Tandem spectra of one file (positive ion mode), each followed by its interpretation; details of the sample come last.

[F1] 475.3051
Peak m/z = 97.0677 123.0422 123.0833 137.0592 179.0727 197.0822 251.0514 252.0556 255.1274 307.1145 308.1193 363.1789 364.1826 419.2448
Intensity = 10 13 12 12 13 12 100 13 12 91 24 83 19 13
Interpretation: Tentative composition C28H43O6+. This spectrum alone may not be enough to confirm it. Elutes at 8.4 min.

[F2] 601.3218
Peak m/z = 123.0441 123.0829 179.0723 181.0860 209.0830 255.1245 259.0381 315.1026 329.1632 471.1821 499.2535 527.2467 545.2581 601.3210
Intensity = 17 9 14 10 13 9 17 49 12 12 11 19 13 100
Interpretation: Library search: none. Formula: undetermined. Mass differences fit C4H8 to 545.2581. Elutes at 8.6 min.

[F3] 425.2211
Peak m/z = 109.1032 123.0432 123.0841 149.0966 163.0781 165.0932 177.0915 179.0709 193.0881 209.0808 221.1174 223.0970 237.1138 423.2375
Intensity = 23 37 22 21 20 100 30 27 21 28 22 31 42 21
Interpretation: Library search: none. Formula: undetermined. Elutes at 8.7 min.

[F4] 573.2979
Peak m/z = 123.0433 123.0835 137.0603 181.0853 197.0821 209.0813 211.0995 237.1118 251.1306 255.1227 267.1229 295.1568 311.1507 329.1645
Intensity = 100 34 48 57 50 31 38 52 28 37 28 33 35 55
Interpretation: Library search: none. Formula: undetermined. Elutes at 8.9 min.

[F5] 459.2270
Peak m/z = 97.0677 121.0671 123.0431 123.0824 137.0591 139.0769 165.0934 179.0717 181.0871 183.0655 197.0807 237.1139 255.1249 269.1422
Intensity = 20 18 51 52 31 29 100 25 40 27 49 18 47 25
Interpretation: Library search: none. Formula: undetermined. Fragments with one fitting formula: 139.0769 C8H11O2+. Elutes at 9.0 min.

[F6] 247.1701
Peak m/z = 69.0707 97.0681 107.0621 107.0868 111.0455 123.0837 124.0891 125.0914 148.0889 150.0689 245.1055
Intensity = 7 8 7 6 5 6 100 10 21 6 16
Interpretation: The ion at 124.0891 would be the monomer if this is a proton-bound dimer. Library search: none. Candidate ion formulas, none certain: C16H23O2+ 0.70. Assuming C16H23O2+: fragments: 111.0455 C6H7O2+, 107.0868 C8H11+, 69.0707 C5H9+. Elutes at 9.1 min.

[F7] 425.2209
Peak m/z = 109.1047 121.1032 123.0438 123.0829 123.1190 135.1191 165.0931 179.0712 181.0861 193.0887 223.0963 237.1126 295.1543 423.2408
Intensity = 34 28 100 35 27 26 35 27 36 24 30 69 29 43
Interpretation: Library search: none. Formula: undetermined. Elutes at 9.3 min.

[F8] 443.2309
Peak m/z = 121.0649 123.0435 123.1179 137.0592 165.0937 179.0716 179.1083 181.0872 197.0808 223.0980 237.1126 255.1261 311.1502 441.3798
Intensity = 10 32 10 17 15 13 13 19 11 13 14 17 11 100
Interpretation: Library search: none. Formula: undetermined. Fragments with one fitting formula: 123.1179 C9H15+. Elutes at 9.3 min.

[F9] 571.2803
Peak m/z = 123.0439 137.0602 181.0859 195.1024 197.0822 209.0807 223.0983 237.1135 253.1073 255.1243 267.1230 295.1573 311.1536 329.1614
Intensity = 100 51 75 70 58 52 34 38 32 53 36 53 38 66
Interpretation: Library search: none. Formula: undetermined. Elutes at 9.7 min.

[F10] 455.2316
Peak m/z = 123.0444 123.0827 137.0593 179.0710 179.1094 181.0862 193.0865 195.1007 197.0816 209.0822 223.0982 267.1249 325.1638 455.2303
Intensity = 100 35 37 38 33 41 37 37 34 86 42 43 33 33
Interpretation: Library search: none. Formula: undetermined. Elutes at 9.8 min.

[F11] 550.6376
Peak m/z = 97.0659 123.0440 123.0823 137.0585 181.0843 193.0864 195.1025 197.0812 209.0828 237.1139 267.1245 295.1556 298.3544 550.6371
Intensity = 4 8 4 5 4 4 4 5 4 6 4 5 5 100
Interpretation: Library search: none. Formula: undetermined. Fragments with one fitting formula: 97.0659 C6H9O+. Elutes at 9.8 min.

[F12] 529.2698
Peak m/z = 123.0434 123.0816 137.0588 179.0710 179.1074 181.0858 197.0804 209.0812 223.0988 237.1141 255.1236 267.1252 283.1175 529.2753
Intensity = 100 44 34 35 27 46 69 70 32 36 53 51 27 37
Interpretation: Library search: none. Formula: undetermined. Fragments with one fitting formula: 123.0816 C8H11O+. Elutes at 9.8 min.

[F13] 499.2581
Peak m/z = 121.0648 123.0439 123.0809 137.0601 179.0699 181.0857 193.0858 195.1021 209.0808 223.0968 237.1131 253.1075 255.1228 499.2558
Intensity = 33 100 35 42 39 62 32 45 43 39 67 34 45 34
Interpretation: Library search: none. Candidate ion formulas, none certain: C25H39O10+ 0.09. Elutes at 10.0 min.

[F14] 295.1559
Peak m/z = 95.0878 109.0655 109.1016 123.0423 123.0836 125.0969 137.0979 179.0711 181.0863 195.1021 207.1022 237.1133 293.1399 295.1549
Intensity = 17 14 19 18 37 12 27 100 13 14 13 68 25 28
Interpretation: Tentative composition C16H23O5+. Possibly formed in the source. Elutes at 10.0 min.
Annotated peaks: 109.0655 = C7H9O+ (C9H14O4 lost); 109.1016 = C8H13+ (C8H10O5 lost); 125.0969 = C8H13O+ (C8H10O4 lost); 179.0711 = C10H11O3+ (C6H12O2 lost); 181.0863 = C10H13O3+ (C6H10O2 lost); 195.1021 = C11H15O3+ (C5H8O2 lost); 207.1022 = C12H15O3+ (C4H8O2 lost); 237.1133 = C13H17O4+ (C3H6O lost); 295.1549 = precursor

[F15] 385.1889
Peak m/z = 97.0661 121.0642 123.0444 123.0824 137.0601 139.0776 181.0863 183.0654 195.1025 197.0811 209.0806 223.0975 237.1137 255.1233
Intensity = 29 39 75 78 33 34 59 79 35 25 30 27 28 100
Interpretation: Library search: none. Formula: undetermined. Fragments with one fitting formula: 97.0661 C6H9O+. Elutes at 10.1 min.

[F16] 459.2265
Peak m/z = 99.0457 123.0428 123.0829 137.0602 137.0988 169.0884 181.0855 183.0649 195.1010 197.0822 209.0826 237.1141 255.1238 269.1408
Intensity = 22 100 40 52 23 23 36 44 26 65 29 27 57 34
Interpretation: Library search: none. Formula: undetermined. Elutes at 10.1 min.

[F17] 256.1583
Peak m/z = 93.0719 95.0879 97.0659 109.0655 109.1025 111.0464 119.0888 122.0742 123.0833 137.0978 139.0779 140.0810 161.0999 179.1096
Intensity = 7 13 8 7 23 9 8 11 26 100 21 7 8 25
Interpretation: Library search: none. Formula: undetermined. Fragments with one fitting formula: 109.1025 C8H13+. Elutes at 10.1 min.

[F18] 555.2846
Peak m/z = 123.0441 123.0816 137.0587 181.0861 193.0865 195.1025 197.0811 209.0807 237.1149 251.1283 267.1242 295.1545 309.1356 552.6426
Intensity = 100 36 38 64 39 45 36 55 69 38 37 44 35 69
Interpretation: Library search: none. Formula: undetermined. Fragments with one fitting formula: 123.0816 C8H11O+. Elutes at 10.1 min.

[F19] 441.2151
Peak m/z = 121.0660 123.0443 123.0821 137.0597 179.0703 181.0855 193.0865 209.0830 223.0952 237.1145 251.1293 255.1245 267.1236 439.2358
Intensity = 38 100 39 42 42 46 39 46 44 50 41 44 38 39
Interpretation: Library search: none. Formula: undetermined. Fragments with one fitting formula: 121.0660 C8H9O+. Elutes at 10.2 min.

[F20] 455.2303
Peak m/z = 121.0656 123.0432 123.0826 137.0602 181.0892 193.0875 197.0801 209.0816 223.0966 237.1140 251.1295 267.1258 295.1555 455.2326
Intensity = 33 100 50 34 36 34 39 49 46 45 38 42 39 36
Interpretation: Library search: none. Formula: undetermined. Fragments with one fitting formula: 121.0656 C8H9O+. Elutes at 10.2 min.

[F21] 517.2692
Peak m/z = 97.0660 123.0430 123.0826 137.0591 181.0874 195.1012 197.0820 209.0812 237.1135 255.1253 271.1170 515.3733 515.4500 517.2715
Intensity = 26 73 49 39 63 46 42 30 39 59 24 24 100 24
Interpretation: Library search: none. Formula: undetermined. Fragments with one fitting formula: 97.0660 C6H9O+. Elutes at 10.2 min.

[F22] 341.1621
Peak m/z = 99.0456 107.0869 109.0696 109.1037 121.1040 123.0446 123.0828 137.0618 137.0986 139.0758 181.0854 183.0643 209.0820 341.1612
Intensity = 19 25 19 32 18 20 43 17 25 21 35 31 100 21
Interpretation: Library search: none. Formula: undetermined. Fragments with one fitting formula: 107.0869 C8H11+. Elutes at 10.3 min.

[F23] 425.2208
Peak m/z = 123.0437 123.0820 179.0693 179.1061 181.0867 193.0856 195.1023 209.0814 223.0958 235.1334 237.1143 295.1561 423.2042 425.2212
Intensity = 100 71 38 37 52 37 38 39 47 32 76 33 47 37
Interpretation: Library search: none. Formula: undetermined. Fragments with one fitting formula: 123.0820 C8H11O+. Elutes at 10.3 min.

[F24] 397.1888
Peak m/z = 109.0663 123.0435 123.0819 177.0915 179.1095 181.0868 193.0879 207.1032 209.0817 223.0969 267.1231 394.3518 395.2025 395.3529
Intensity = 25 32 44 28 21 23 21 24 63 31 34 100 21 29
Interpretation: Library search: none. Formula: undetermined. Fragments with one fitting formula: 123.0819 C8H11O+, 109.0663 C7H9O+. Elutes at 10.3 min.

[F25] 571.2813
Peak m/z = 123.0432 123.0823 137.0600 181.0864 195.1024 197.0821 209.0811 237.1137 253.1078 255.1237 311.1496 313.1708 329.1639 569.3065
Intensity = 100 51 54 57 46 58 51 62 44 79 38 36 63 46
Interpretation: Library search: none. Formula: undetermined. Elutes at 10.4 min.

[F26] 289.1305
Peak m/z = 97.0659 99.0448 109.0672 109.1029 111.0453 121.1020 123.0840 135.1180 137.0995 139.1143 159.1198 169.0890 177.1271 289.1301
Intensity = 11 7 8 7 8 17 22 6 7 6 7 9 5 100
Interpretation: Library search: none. Formula: undetermined. Mass differences fit C6H12O6 to 109.0672. Fragments with one fitting formula: 135.1180 C10H15+, 121.1020 C9H13+, 111.0453 C6H7O2+, 97.0659 C6H9O+. Elutes at 10.4 min.

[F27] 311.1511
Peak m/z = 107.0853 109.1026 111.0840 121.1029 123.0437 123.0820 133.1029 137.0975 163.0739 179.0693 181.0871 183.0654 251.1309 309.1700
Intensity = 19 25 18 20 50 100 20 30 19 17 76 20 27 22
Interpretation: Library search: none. Formula: undetermined. Mass differences fit C2H4O2 to 251.1309. Fragments with one fitting formula: 137.0975 C9H13O+, 123.0820 C8H11O+, 109.1026 C8H13+, 107.0853 C8H11+. Elutes at 10.5 min.

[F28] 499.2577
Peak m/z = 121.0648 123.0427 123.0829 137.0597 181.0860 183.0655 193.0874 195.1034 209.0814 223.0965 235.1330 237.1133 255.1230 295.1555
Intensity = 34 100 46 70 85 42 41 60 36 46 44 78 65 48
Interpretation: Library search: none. Formula: undetermined. Elutes at 10.5 min.

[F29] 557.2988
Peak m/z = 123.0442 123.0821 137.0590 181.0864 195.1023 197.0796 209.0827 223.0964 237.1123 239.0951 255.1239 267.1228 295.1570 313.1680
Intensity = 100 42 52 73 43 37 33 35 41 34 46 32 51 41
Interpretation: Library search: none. Formula: undetermined. Elutes at 10.5 min.

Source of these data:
Sample origin: Homo sapiens
Acquired on: maXis
Extract: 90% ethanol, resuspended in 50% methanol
Material: feces (swab extract)
Method: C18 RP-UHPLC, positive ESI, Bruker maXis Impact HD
Data set: feeding study
Tags: human, fecal, swab wash test
MassIVE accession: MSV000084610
